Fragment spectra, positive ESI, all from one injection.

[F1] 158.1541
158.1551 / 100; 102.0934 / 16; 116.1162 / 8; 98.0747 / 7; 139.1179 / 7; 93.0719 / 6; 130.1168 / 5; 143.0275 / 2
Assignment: The ion is C9H20NO+. This scan alone may not settle the call. Elutes at 261 s.

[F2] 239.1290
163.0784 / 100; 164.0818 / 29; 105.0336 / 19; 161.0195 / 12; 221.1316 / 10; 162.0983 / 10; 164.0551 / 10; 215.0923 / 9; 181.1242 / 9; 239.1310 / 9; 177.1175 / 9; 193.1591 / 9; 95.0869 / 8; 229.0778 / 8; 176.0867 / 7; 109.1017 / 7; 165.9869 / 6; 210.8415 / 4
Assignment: The ion is C13H19O4+. This scan alone may not settle the call. Some main peaks are unassigned, so the spectrum may be mixed. Elutes at 258 s.

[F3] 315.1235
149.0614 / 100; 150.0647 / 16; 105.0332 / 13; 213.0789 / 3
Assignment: [M+H]+ of C18H18O5, probably Diethylene glycol dibenzoate, O=C(OCCOCCOC(=O)c1ccccc1)c1ccccc1. Estimated probability 0.87. Elutes at 282 s.
Peak assignments: 149.0614 C9H9O2+ (*CCOC(=O)c1ccccc1); 105.0332 C7H5O+ benzoyl
Possible structures for C18H18O5 [M+H]+ (probability): Diethylene glycol dibenzoate, O=C(OCCOCCOC(=O)c1ccccc1)c1ccccc1: 87%; other: 13%

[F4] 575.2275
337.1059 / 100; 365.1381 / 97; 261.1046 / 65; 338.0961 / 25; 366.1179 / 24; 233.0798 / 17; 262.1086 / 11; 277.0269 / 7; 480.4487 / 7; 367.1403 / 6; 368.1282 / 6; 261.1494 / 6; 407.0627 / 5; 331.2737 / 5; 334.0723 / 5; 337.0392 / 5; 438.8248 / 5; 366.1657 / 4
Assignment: Ion C31H36NaO9+, likely [M+Na]+ of C31H36O9; structure open. Estimated probability 0.74. Elutes at 264 s.
Peak assignments: 261.1494 C16H21O3+

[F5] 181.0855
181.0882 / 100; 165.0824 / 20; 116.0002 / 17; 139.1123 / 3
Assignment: Tentative composition C10H13O3+. Elutes at 253 s.

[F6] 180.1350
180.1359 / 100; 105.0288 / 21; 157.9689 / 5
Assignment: The ion is C9H19NNaO+. This ion alone may not settle the call. Elutes at 261 s.

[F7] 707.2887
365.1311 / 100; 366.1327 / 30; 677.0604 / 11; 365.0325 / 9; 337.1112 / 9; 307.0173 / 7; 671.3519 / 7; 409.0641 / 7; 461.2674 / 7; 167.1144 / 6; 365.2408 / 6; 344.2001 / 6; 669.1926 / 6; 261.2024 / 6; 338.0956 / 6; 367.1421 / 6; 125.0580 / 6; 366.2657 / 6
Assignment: No formula scored well. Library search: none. Elutes at 240 s.

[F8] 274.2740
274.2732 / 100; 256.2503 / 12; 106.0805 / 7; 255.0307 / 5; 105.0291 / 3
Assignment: Tentative composition C16H36NO2+. Elutes at 285 s.

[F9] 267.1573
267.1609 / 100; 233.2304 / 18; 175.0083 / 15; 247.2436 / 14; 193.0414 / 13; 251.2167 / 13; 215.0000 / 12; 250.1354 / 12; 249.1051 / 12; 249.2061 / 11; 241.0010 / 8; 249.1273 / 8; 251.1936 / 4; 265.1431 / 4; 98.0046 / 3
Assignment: Tentative composition C15H23O4+. This scan alone may not settle the call. Elutes at 281 s.

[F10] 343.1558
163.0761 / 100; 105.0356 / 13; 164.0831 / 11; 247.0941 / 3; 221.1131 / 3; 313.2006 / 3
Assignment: Tentatively Di(propylene glycol) dibenzoate, CC(COCC(C)OC(=O)c1ccccc1)OC(=O)c1ccccc1 (C20H22O5, [M+H]+). This scan alone may not settle the call. Estimated probability 0.59. Elutes at 290 s.
Peak assignments: 163.0761 C10H11O2+
Possible structures for C20H22O5 [M+H]+ (probability): Di(propylene glycol) dibenzoate, CC(COCC(C)OC(=O)c1ccccc1)OC(=O)c1ccccc1: 59%; 2-(2-benzoyloxypropoxy)propyl benzoate, CC(COC(=O)c1ccccc1)OCC(C)OC(=O)c1ccccc1: 7%; 3-(3-benzoyloxypropoxy)propyl benzoate, O=C(OCCCOCCCOC(=O)c1ccccc1)c1ccccc1: 6%; other: 28%

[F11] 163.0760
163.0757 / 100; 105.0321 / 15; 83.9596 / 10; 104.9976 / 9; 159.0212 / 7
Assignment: Tentative composition C10H11O2+. Estimated probability 0.64. Elutes at 263 s.
Peak assignments: 163.0757 precursor; 105.0321 C7H5O+
Possible structures for C10H10O2 [M+H]+ (probability): Allyl benzoate, C=CCOC(=O)c1ccccc1: 35%; Benzoylacetone, CC(=O)CC(=O)c1ccccc1: 5%; other: 60%

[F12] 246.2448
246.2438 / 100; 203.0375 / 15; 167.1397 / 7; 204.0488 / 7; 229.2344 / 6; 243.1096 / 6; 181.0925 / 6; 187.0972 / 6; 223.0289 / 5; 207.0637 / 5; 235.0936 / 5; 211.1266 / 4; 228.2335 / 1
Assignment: Tentative composition C14H32NO2+. This scan alone may not settle the call. Elutes at 243 s.

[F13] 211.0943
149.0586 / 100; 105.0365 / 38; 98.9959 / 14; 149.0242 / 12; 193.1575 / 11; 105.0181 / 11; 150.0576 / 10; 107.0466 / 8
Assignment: [M+H]+ of C11H14O4, probably 2-(2-Hydroxyethoxy)ethyl benzoate, O=C(OCCOCCO)c1ccccc1. Class: Benzene and substituted derivatives. This scan alone may not settle the call. Estimated probability 0.73. Elutes at 289 s.
Peak assignments: 149.0586 C9H9O2+ (*CCOC(=O)c1ccccc1); 149.0242 C8H5O3+; 105.0181 C3H5O4+
Possible structures for C11H14O4 [M+H]+ (probability): 2-(2-Hydroxyethoxy)ethyl benzoate, O=C(OCCOCCO)c1ccccc1: 73%; other: 27%

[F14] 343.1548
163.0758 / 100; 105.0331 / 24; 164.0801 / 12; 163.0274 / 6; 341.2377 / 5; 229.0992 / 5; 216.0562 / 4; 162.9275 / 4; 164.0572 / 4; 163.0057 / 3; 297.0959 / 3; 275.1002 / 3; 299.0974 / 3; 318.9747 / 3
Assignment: Likely Di(propylene glycol) dibenzoate, CC(COCC(C)OC(=O)c1ccccc1)OC(=O)c1ccccc1 or a close isomer (C20H22O5, [M+H]+). This scan alone may not settle the call. Estimated probability 0.70. Elutes at 258 s.
Peak assignments: 229.0992 C18H13+; 163.0758 C10H11O2+; 105.0331 C7H5O+
Possible structures for C20H22O5 [M+H]+ (probability): Di(propylene glycol) dibenzoate, CC(COCC(C)OC(=O)c1ccccc1)OC(=O)c1ccccc1: 38%; 2-(2-benzoyloxypropoxy)propyl benzoate, CC(COC(=O)c1ccccc1)OCC(C)OC(=O)c1ccccc1: 8%; 3-(3-benzoyloxypropoxy)propyl benzoate, O=C(OCCCOCCCOC(=O)c1ccccc1)c1ccccc1: 7%; other: 47%

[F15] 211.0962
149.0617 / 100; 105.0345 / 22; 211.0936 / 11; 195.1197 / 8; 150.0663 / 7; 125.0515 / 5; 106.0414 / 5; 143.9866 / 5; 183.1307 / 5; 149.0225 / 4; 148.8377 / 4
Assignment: The ion is C11H15O4+. This scan alone may not settle the call. Some main peaks are unassigned, so the spectrum may be mixed. Elutes at 256 s.

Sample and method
Instrument: maXis
Study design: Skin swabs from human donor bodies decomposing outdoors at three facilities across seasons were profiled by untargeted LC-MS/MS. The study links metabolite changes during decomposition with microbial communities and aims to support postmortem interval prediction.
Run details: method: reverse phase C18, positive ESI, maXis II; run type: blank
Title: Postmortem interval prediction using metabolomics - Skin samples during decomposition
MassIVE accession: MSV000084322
